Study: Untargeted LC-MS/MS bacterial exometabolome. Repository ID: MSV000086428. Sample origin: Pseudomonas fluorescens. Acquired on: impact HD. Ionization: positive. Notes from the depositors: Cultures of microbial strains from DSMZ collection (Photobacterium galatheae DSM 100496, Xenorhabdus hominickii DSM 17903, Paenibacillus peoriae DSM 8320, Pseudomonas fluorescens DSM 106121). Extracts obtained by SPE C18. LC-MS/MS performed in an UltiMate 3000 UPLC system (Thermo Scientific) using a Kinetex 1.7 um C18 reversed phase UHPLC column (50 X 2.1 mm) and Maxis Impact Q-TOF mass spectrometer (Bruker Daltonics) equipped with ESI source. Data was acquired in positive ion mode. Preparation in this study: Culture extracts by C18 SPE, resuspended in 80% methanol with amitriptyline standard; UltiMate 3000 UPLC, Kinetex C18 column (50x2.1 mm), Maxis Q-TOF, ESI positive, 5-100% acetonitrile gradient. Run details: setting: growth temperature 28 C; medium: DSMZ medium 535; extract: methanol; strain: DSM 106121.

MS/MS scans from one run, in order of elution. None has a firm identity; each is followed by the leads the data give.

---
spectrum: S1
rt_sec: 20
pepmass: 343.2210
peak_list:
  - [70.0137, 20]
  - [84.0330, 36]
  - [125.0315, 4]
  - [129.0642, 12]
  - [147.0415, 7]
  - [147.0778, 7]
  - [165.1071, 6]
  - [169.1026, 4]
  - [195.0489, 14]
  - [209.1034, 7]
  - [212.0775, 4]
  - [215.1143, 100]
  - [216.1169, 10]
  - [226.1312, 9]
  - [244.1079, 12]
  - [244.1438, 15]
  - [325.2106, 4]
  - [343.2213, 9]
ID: Formula candidates: C17H31N2O5+, score 0.32.

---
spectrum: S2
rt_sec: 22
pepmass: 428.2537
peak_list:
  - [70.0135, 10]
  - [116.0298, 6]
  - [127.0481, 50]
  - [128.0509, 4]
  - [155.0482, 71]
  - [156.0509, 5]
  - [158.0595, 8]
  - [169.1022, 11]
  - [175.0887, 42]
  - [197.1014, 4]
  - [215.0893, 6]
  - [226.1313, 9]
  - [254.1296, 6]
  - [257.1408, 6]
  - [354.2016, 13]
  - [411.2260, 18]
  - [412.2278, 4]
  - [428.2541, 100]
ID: Precursor loses NH3 to 411.2260. Small ions: 169.1022 C13H13+.

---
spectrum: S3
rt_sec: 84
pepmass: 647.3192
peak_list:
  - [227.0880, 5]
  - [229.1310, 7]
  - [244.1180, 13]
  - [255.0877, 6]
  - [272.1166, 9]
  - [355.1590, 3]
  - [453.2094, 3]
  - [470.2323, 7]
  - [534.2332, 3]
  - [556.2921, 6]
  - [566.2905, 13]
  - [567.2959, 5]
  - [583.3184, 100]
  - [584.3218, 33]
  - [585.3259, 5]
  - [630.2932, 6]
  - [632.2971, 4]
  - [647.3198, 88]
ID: Formula candidates: C33H47N2O11+, score 0.22.
